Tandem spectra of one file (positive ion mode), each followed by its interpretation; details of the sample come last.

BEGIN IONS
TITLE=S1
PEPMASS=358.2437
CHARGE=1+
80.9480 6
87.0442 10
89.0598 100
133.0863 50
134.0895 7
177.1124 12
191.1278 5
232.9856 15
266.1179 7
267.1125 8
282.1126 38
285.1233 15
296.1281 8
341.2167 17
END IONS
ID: Neutral losses: NH3 to 341.2167. Small ions: 133.0863 C6H13O3+, 89.0598 C4H9O2+, 87.0442 C4H7O2+. Possible markers: 133.0863 (polyethylene glycol unit), 89.0598 (polyethylene glycol unit). No confident formula. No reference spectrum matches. RT = 2.4 min

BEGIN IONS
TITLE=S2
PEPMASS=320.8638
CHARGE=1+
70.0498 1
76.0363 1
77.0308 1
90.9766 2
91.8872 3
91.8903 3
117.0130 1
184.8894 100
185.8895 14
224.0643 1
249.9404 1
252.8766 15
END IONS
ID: Likely inorganic or metal-containing ion. (p = 0.80). RT = 8.3 min

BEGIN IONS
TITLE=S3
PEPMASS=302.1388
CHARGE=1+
74.0968 4
84.0810 13 C5H10N+
90.9769 6
91.8884 3
95.0858 4
115.0546 7 C9H7+
121.1019 3
123.0806 3
143.0497 5 C10H7O+
159.0446 4
171.0444 4 C11H7O2+
173.0596 4
201.0553 100 C12H9O3+
202.0586 17
END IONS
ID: [M+H]+ of C17H19NO4; a weak lead is O=C(C=CC=Cc1ccc2c(c1)OCO2)N1CCC(O)CC1 or something close to it. Class: Benzodioxoles. (p = 0.51). RT = 4.0 min.
Candidates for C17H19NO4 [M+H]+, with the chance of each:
O=C(C=CC=Cc1ccc2c(c1)OCO2)N1CCCC(O)C1 (0.27)
O=C(C=CC=Cc1ccc2c(c1)OCO2)N1CCC(O)CC1 (0.24)
not listed (0.49)

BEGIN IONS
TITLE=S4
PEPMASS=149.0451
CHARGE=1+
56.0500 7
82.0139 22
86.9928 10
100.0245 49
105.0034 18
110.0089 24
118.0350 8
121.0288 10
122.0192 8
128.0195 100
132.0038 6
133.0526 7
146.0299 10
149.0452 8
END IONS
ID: Likely magnesium adduct ion: MgC7H9O2+. (p = 0.61). RT = 2.8 min

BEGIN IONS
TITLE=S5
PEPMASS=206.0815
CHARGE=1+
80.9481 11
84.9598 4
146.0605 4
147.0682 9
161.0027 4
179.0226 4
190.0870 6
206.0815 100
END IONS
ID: Tentative composition C11H12NO3+. A better scan would help confirm this. RT = 0.8 min

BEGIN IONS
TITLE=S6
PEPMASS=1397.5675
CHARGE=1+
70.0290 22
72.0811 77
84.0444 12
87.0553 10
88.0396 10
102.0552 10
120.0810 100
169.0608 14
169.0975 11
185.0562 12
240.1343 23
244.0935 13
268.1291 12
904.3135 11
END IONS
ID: Small ions: 169.0975 C8H13N2O2+, 169.0608 C7H9N2O3+, 120.0810 C8H10N+, 102.0552 C4H8NO2+, 88.0396 C3H6NO2+, 87.0553 C3H7N2O+, 84.0444 C4H6NO+, 72.0811 C4H10N+, 70.0290 C3H4NO+. Possible markers: 120.0810 (phenylalanine immonium). No confident formula. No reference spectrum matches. RT = 3.1 min

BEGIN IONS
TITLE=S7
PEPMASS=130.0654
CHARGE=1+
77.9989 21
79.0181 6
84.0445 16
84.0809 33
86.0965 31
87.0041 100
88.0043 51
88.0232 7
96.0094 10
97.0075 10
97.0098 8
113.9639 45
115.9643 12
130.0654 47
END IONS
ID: Ion formula C9H8N+; adduct and structure open. May be an in-source fragment. Some main peaks are unassigned, so the spectrum may be mixed. RT = 3.9 min

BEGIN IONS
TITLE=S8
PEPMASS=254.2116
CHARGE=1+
81.0702 23 C6H9+
85.0649 27 C5H9O+
93.0700 41 C7H9+
95.0855 52 C7H11+
105.0700 44 C8H9+
107.0859 23 C8H11+
109.1016 20 C8H13+
119.0859 27 C9H11+
121.1014 43 C9H13+
145.1015 59
159.1169 40 C12H15+
161.1325 98 C12H17+
167.0857 100
201.1643 68 C15H21+
END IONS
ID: Ion C15H28NO2+, likely [M+NH4]+ of C15H24O2; structure open. (p = 0.91). RT = 5.0 min

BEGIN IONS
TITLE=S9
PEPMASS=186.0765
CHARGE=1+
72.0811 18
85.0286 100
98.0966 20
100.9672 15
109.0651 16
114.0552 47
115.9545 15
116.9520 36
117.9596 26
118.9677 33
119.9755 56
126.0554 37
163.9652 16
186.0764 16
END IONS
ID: Tentative composition C8H12NO4+. This spectrum alone may not be enough to confirm it. RT = 4.4 min

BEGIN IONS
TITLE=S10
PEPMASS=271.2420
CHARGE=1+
81.0702 18 C6H9+
90.9768 16
95.0855 24 C7H11+
107.0858 21 C8H11+
109.1013 27 C8H13+
121.1015 23 C9H13+
135.0031 51
149.1330 16 C11H17+
161.1328 18 C12H17+
163.1486 16 C12H19+
201.1646 14 C15H21+
215.1799 20 C16H23+
254.2481 40
271.2420 100 C20H31+ (precursor)
END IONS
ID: Ion formula C20H31+; adduct and structure open. (p = 1.00). RT = 4.5 min

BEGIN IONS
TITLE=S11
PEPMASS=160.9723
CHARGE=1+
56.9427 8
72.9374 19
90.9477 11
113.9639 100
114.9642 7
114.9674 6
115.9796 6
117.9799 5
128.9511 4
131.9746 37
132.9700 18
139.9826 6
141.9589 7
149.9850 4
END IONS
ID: Likely inorganic or metal-containing ion. (p = 0.80). RT = 8.7 min

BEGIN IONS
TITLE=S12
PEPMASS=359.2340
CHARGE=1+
74.0967 100 C4H12N+
75.1001 9
87.1239 5
90.9768 5
91.8896 11
97.0650 7 C6H9O+
99.0438 6 C5H7O2+
121.1065 5
126.9530 5
144.0113 6
153.0918 6 C9H13O2+
201.0552 12 C12H9O3+
286.1439 30 C17H20NO3+
287.1486 7
END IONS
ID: Ion C21H31N2O3+, likely [M+H]+ of C21H30N2O3; structure open. (p = 0.77). RT = 4.7 min

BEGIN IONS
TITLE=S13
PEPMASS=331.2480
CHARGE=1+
67.0546 21 C5H7+
69.0702 34 C5H9+
95.0856 29 C7H11+
97.1013 32 C7H13+
113.0963 23 C7H13O+
121.1015 39 C9H13+
125.0964 42 C8H13O+
139.1122 27 C9H15O+
189.1125 33 C9H17O4+
229.1437 52 C12H21O4+
257.1747 29 C14H25O4+
277.2166 55 C18H29O2+
295.2270 100 C18H31O3+
315.2167 69 C17H31O5+
END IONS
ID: Tentative composition C18H35O5+. (p = 0.86). RT = 4.1 min

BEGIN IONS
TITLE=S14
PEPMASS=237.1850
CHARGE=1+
85.0649 25 C5H9O+
90.9767 30
93.0699 35 C7H9+
95.0855 27 C7H11+
105.0701 38 C8H9+
107.0856 26 C8H11+
119.0857 22 C9H11+
121.1014 34 C9H13+
145.1013 27
159.1169 29 C12H15+
161.1326 72 C12H17+
201.1645 33 C15H21+
219.1380 100
221.1172 24
END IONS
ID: Ion C15H25O2+, likely [M+H]+ of C15H24O2; structure open. (p = 0.91). RT = 5.0 min

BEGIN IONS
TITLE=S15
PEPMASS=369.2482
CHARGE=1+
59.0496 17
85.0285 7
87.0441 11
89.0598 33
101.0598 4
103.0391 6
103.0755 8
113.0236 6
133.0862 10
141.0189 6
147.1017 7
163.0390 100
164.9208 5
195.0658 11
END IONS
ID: Ion formula C17H37O8+; adduct and structure open. This ion alone may not settle the call. RT = 2.8 min

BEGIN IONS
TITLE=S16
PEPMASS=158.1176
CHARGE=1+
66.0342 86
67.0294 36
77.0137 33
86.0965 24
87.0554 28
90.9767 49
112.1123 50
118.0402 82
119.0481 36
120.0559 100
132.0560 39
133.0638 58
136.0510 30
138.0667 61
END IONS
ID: Ion C8H16NO2+, likely [M+H]+ of C8H15NO2; structure open. Some main peaks are unassigned, so the spectrum may be mixed. RT = 8.0 min

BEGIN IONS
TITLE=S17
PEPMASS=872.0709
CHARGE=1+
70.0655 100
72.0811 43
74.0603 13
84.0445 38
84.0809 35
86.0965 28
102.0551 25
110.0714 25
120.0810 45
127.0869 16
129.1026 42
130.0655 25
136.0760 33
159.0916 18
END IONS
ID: Small ions: 159.0916 C10H11N2+, 136.0760 C8H10NO+, 130.0655 C9H8N+, 129.1026 C6H13N2O+, 127.0869 C6H11N2O+, 120.0810 C8H10N+, 110.0714 C5H8N3+, 102.0551 C4H8NO2+, 86.0965 C5H12N+, 84.0809 C5H10N+, 84.0445 C4H6NO+, 74.0603 C3H8NO+, 72.0811 C4H10N+, 70.0655 C4H8N+. Possible markers: 159.0916 (tryptophan immonium), 136.0760 (tyrosine immonium), 130.0655 (indole methylene). No confident formula. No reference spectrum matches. RT = 3.7 min

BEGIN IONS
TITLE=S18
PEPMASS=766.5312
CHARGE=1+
57.0704 14 C4H9+
71.0858 28 C5H11+
85.1012 16 C6H13+
87.0442 33 C4H7O2+
89.0597 100 C4H9O2+
121.0650 16 C8H9O+
133.0863 68 C6H13O3+
147.0806 8 C10H11O+
184.0736 12 C9H12O4+•
247.2060 24 C17H27O+
291.2326 16 C19H31O2+
433.7929 7
596.7723 7
616.1811 7
END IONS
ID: [M+NH4]+ of C39H72O13; a weak lead is CCCCCCCCCc1ccc(OCCOCCOCCOCCOCCOCCOCCOCCOCCOCCOCCOCCO)cc1 or something close to it. Class: Phenol ethers. (p = 0.52). RT = 5.7 min.
Candidates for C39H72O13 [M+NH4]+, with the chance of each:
CCCCCCCCCc1ccc(OCCOCCOCCOCCOCCOCCOCCOCCOCCOCCOCCOCCO)cc1 (0.34)
CCCCCCC(C)(C)c1ccc(OCCOCCOCCOCCOCCOCCOCCOCCOCCOCCOCCOCCO)cc1 (0.10)
CCC(C)CCC(CC)c1ccc(OCCOCCOCCOCCOCCOCCOCCOCCOCCOCCOCCOCCO)cc1 (0.06)
CCCCC(CCCC)c1ccc(OCCOCCOCCOCCOCCOCCOCCOCCOCCOCCOCCOCCO)cc1 (0.03)
not listed (0.47)

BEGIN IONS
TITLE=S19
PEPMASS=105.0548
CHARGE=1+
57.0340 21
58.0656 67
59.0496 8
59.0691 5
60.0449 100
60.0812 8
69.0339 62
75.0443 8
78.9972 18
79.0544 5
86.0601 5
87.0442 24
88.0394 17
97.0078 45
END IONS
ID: Ion C4H9O3+, likely [M+H]+ of C4H8O3; structure open. Some main peaks are unassigned, so the spectrum may be mixed. RT = 0.7 min

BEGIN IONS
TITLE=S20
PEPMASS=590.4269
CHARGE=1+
57.0704 18 C4H9+
59.0496 6 C3H7O+
71.0859 37 C5H11+
85.1013 23 C6H13+
87.0441 17 C4H7O2+
89.0598 100
121.0651 23 C8H9O+
133.0863 70
147.0806 11 C10H11O+
165.0913 14 C10H13O2+
177.1125 14
247.2058 15 C17H27O+
291.2321 25 C19H31O2+
292.2355 6
END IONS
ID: [M+NH4]+ of C31H56O9; a weak lead is CCCCCCCCCc1ccc(OCCOCCOCCOCCOCCOCCOCCOCCO)cc1 or something close to it. Class: Phenol ethers. (p = 0.53). RT = 5.7 min.
Candidates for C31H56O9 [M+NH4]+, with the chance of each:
CCCCCCCCCc1ccc(OCCOCCOCCOCCOCCOCCOCCOCCO)cc1 (0.42)
CCCCCCC(C)(C)c1ccc(OCCOCCOCCOCCOCCOCCOCCOCCO)cc1 (0.07)
CCC(C)CCC(CC)c1ccc(OCCOCCOCCOCCOCCOCCOCCOCCO)cc1 (0.03)
not listed (0.48)

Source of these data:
Species: Homo sapiens
Instrument: Q Exactive
Study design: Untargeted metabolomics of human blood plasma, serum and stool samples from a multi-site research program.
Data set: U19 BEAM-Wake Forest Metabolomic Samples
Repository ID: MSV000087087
